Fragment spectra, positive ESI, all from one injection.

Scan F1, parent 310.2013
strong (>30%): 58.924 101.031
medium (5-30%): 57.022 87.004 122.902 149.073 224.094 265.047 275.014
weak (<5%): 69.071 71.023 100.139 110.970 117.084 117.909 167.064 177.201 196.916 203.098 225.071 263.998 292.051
Tentative composition C17H28NO4+. Much of the strong signal is not assigned to this ion. Retention time: 3525 s.

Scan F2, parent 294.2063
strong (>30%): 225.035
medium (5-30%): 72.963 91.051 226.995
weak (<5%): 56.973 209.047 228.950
Tentative composition C17H28NO3+. This scan alone may not settle the call. Much of the strong signal is not assigned to this ion. Retention time: 3532 s.

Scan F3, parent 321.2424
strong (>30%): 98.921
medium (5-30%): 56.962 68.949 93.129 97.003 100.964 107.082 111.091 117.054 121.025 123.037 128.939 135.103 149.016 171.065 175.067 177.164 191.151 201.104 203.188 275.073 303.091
Tentative composition C20H33O3+. Much of the strong signal is not assigned to this ion. Retention time: 3526 s.

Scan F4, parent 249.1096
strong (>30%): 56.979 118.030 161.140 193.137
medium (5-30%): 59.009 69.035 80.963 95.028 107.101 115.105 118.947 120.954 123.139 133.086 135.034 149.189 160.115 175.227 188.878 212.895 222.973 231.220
Ion formula C12H18NaO4+; adduct and structure open. Another ion of the same compound would help confirm this. Much of the strong signal is not assigned to this ion. Retention time: 3534 s.

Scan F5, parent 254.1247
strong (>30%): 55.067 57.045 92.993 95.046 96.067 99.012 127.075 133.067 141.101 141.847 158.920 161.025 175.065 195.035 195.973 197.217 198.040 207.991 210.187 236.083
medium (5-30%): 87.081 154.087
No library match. Formula: undetermined. Retention time: 3533 s.

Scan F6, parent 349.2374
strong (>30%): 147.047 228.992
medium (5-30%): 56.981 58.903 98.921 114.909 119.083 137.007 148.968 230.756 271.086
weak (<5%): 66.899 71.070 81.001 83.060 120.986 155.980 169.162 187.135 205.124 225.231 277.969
Tentative composition C21H33O4+. Much of the strong signal is not assigned to this ion. Retention time: 3523 s.

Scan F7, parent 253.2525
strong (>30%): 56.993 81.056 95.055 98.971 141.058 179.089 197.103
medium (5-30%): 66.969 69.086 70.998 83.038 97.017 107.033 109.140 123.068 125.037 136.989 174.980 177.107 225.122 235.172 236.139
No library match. Formula: undetermined. Retention time: 3536 s.

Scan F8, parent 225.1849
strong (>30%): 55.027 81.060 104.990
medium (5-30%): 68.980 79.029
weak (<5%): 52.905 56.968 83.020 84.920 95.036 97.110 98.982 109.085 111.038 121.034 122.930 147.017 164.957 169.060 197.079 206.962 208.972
Ion formula C14H25O2+; adduct and structure open. This scan alone may not settle the call. Retention time: 3536 s.

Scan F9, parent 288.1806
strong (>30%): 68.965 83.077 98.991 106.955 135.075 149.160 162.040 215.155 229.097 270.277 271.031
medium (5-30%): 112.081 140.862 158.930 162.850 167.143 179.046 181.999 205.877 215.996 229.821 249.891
Tentative composition C14H26NO5+. Much of the strong signal is not assigned to this ion. Retention time: 3522 s.

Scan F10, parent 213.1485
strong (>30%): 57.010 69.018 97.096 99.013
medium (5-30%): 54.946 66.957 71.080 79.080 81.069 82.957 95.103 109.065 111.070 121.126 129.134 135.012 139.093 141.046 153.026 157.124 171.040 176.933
Tentative composition C12H21O3+. Much of the strong signal is not assigned to this ion. Retention time: 3534 s.

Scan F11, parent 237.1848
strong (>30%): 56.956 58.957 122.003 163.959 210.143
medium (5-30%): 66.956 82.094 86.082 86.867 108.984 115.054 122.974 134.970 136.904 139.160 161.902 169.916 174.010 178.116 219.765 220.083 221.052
Tentative composition C15H25O2+. Much of the strong signal is not assigned to this ion. Retention time: 3526 s.

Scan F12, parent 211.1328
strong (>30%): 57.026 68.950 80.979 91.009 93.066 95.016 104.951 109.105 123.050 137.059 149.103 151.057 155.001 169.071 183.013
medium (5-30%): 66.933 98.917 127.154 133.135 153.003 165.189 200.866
Tentative composition C12H19O3+. Much of the strong signal is not assigned to this ion. Retention time: 3534 s.

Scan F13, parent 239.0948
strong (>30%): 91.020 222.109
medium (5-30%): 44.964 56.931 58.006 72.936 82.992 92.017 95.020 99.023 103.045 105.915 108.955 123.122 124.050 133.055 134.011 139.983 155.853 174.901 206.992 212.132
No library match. Formula: undetermined. Retention time: 3522 s.

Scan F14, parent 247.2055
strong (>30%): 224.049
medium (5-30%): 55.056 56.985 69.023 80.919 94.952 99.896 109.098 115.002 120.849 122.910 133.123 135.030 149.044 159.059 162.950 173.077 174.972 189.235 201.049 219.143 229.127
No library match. Formula: undetermined. Retention time: 3532 s.

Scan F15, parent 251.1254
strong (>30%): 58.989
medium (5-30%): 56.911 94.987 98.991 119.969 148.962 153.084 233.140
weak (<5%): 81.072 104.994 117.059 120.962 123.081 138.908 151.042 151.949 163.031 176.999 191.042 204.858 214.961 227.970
Tentative composition C12H20NaO4+. Retention time: 3535 s.

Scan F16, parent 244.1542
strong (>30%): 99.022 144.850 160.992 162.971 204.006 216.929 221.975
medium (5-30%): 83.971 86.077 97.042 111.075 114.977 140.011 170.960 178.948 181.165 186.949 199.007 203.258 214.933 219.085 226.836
Tentative composition C12H22NO4+. Much of the strong signal is not assigned to this ion. Retention time: 3535 s.

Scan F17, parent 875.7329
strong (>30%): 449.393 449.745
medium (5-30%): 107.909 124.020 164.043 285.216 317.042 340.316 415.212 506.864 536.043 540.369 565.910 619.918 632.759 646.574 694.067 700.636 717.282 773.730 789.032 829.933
Tentative composition C52H100NaO8+. Another ion of the same compound would help confirm this. Retention time: 3531 s.

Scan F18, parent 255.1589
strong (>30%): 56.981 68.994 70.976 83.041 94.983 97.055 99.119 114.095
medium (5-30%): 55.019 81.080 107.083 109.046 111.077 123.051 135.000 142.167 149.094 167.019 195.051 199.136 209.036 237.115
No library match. Formula: undetermined. Retention time: 3535 s.

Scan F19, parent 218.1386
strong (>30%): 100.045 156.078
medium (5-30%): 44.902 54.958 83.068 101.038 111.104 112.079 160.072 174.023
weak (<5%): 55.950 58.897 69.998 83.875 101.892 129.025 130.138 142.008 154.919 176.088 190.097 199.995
Tentative composition C10H20NO4+. Much of the strong signal is not assigned to this ion. Retention time: 3522 s.

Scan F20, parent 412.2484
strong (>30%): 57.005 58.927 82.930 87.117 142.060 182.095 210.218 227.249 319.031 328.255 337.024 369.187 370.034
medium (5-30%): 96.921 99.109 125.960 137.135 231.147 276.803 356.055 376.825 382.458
Tentative composition C25H34NO4+. Much of the strong signal is not assigned to this ion. Retention time: 3522 s.

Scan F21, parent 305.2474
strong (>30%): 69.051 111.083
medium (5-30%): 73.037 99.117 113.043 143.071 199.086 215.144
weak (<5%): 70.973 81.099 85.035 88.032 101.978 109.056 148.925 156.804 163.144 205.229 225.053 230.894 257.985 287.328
Tentative composition C20H33O2+. Much of the strong signal is not assigned to this ion. Retention time: 3525 s.

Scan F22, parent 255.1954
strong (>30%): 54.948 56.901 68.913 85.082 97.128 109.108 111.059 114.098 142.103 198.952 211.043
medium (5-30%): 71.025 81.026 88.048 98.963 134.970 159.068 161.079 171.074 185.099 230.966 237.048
Tentative composition C15H27O3+. Much of the strong signal is not assigned to this ion. Retention time: 3524 s.

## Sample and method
Sample origin: Homo sapiens
Instrument: Orbitrap Eclipse
Method: MS/MS in quadrupole linear ion trap
Material: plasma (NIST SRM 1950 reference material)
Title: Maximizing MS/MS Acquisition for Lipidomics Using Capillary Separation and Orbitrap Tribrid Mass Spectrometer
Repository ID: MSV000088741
